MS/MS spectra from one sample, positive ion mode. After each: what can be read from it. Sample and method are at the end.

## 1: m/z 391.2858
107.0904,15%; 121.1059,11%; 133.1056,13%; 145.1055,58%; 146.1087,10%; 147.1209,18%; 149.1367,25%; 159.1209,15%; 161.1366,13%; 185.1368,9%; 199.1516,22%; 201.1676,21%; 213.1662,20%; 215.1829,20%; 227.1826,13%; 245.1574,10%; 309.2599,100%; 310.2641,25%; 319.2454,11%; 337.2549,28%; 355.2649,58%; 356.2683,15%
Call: Ion formula C24H39O4+; adduct and structure open. This scan alone may not settle the call. Retention time: 349 s.

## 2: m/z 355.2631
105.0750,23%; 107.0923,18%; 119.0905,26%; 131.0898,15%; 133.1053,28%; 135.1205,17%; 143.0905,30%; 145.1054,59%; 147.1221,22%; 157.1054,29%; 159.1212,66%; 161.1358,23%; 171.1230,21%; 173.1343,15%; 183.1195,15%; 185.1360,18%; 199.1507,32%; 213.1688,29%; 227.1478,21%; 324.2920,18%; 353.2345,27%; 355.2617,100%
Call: Ion formula C24H35O2+; adduct and structure open. Much of the strong signal is not assigned to this ion. Retention time: 305 s.

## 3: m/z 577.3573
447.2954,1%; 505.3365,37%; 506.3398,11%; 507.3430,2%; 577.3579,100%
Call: Likely formula C27H54O11 ([M+Na]+, ion C27H54NaO11+). This ion alone may not settle the call. (p = 0.85). Retention time: 328 s.

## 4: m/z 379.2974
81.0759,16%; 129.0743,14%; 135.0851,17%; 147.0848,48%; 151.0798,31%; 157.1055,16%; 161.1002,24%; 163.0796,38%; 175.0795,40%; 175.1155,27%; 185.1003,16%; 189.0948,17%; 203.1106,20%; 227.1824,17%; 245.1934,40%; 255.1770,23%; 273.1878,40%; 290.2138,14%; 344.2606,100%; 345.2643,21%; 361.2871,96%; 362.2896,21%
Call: Best ion formula, uncertain: C22H39N2O3+. This scan alone may not settle the call. Much of the strong signal is not assigned to this ion. Retention time: 302 s.

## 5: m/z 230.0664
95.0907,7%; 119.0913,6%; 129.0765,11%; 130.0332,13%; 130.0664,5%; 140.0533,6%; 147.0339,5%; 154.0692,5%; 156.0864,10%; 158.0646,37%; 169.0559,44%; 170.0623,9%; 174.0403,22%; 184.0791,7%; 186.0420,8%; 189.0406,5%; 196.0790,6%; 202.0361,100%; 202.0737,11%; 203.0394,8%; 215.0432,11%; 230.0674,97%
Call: Formula candidates: C10H16NOS2+ (80% of fragment height). Mass differences fit C2H4 to 202.0361. Retention time: 339 s.

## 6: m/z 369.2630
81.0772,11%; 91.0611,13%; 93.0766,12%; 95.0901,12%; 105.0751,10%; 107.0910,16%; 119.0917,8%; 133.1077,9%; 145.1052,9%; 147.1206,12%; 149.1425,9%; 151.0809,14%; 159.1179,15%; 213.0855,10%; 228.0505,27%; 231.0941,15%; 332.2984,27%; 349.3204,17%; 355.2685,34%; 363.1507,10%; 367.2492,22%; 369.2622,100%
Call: Best ion formula, uncertain: C21H37O5+. This scan alone may not settle the call. Much of the strong signal is not assigned to this ion. Retention time: 339 s.

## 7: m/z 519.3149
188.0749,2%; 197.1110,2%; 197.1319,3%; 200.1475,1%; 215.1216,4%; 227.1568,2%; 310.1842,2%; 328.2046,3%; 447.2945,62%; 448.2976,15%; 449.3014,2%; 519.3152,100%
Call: Best ion formula, uncertain: C24H48NaO10+. This ion alone may not settle the call. (p = 0.69). Retention time: 307 s.

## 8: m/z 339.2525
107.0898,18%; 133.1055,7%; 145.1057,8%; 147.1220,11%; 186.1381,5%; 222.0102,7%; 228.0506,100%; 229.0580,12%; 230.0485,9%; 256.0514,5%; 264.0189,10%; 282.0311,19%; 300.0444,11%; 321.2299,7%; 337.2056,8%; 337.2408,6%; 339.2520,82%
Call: Ion formula C18H36NaO4+; adduct and structure open. This ion alone may not settle the call. Much of the strong signal is not assigned to this ion. Retention time: 337 s.

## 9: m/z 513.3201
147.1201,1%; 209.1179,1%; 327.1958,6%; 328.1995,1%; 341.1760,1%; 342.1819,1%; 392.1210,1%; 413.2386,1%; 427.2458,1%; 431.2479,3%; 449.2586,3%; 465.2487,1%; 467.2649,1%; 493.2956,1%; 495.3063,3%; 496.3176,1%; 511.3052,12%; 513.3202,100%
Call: Best ion formula, uncertain: C29H46NaO6+. This scan alone may not settle the call. Retention time: 343 s.

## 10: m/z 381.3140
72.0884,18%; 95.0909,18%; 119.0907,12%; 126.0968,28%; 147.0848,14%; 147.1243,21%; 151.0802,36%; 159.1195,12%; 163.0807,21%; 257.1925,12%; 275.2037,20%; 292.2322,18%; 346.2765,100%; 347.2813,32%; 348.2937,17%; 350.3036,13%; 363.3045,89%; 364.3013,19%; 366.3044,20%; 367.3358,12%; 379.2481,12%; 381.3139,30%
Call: Best ion formula, uncertain: C22H41N2O3+. This scan alone may not settle the call. Much of the strong signal is not assigned to this ion. Retention time: 327 s.

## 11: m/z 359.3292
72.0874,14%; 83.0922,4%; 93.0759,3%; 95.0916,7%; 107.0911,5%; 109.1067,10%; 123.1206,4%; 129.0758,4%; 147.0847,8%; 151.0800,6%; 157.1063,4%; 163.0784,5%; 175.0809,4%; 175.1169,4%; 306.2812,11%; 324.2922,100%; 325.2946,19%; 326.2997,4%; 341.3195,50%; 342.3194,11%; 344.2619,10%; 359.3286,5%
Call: Best ion formula, uncertain: C20H43N2O3+. (p = 0.65). Retention time: 307 s.
Structure candidates for C20H42N2O3 [M+H]+, most likely first: NCCCCNC(=O)CCCCCCCCC(O)CCCCCCO (in silico): 0.07; NCCCCNC(=O)CCCCCCCC(O)CCCCCCCO (in silico): 0.06; none of these: 0.87
Fragment ions: m/z 306.2812 C20H36NO+ (loss of 2 H2O + NH3); m/z 324.2922 C20H38NO2+ (loss of H2O + NH3); m/z 341.3195 C20H41N2O2+ (loss of H2O); m/z 359.3286 precursor

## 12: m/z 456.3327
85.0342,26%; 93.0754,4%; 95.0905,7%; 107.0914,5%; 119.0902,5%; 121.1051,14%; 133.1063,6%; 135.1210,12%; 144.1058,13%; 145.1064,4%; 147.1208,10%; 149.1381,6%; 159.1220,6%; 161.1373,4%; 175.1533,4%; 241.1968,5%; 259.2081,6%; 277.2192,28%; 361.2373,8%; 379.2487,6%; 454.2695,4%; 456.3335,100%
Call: A weak lead: CAR 18:2;O2, C25H45NO6, [M+H]+. Retention time: 337 s.

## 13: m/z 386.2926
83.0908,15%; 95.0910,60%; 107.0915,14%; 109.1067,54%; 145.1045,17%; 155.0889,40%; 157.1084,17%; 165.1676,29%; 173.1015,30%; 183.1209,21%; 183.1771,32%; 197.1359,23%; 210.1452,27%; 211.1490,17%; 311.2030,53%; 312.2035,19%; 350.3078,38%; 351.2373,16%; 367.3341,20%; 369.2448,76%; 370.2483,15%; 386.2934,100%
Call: Best ion formula, uncertain: C21H40NO5+. This scan alone may not settle the call. Much of the strong signal is not assigned to this ion. Retention time: 332 s.

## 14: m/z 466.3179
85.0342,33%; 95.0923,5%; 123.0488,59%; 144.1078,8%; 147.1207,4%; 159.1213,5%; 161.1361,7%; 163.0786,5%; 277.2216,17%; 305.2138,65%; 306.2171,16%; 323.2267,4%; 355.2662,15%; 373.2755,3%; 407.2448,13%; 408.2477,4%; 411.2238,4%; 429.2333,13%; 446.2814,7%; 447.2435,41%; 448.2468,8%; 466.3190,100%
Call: Ion formula C26H44NO6+; adduct and structure open. Retention time: 314 s.

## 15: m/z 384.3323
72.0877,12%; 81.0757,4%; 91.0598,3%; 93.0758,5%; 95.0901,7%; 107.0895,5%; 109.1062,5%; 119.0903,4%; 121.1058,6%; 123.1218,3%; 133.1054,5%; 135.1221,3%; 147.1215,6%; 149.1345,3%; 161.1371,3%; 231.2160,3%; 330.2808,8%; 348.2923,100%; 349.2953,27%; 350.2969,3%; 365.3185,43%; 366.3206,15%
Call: Unknown. Retention time: 306 s.

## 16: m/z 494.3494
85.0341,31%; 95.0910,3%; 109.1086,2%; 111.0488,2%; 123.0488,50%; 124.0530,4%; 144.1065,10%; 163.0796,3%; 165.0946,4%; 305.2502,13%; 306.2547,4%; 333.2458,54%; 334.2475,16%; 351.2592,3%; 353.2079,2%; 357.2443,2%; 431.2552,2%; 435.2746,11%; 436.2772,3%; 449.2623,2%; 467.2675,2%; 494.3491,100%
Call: Best ion formula, uncertain: C28H48NO6+. This scan alone may not settle the call. Retention time: 343 s.

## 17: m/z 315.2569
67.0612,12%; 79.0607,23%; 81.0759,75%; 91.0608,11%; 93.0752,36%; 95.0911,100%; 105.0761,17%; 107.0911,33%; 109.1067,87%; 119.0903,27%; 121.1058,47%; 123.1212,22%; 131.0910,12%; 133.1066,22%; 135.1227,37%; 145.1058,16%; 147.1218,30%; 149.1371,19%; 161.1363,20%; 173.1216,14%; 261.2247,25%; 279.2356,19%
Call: Likely formula C18H34O4 ([M+H]+, ion C18H35O4+). Much of the strong signal is not assigned to this ion. Retention time: 345 s.

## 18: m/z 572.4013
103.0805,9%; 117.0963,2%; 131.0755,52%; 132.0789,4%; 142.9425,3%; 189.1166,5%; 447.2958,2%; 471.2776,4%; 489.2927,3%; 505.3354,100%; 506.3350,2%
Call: Likely formula C27H54O11 ([M+NH4]+, ion C27H58NO11+). Likely class: Organooxygen compounds. This scan alone may not settle the call. (p = 0.89). Retention time: 330 s.
Structure candidates for C27H54O11 [M+NH4]+, most likely first: CC(O)COC(C)COC(C)COC(C)COC(C)COC(C)COC(C)COC(C)COC(C)C(=O)O (in silico): 0.17; CC(O)COC(C)COC(C)COC(C)C(=O)OC(C)COC(C)COC(C)COC(C)COC(C)CO: 0.05; CC(O)COC(C)COC(C)COC(C)COC(C)COC(C)COC(C)COC(C)COCCC(=O)O: 0.03; none of these: 0.75
Fragment ions: m/z 505.3354 C26H49O9+ (loss of CH9NO2)

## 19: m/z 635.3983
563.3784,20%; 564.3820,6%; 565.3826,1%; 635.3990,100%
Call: Likely formula C30H60O12 ([M+Na]+, ion C30H60NaO12+). This ion alone may not settle the call. (p = 0.77). Retention time: 348 s.

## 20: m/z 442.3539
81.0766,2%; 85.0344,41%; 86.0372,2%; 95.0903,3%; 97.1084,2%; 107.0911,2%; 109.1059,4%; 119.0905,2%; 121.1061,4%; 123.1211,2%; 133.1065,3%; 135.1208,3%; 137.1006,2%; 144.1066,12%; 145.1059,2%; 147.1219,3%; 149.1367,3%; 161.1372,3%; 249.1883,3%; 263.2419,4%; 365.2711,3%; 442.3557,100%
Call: Best ion formula, uncertain: C25H48NO5+. Retention time: 342 s.

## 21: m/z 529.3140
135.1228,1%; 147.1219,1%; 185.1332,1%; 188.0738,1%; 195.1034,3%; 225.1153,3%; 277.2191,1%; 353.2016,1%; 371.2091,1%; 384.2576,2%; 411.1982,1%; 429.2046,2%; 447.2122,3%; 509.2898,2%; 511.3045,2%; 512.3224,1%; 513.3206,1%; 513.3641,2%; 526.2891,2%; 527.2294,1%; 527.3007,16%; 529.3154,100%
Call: Best ion formula, uncertain: C29H46NaO7+. This scan alone may not settle the call. Retention time: 344 s.

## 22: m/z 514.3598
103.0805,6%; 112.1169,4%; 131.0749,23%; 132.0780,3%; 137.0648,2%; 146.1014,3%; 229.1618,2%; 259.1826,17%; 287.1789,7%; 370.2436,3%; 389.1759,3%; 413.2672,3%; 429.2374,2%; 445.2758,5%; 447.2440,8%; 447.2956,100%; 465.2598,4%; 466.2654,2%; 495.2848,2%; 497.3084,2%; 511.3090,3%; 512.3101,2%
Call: Best ion formula, uncertain: C24H52NO10+. This scan alone may not settle the call. (p = 0.75). Retention time: 313 s.
Fragment ions: m/z 447.2956 C23H43O8+ (loss of CH9NO2)

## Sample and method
Species: Mus musculus
Acquired on: impact
Time: day 7 post-infection
Health: Chagas disease (infected)
Infection phase: post
Latitude and longitude as deposited: 32.84 N, 117.26 W
Treatment: Trypanosoma cruzi infection (CL+Luc)
Extract: 50% methanol
Method: LC-MS C18 positive ESI, maXis Impact
Material: feces
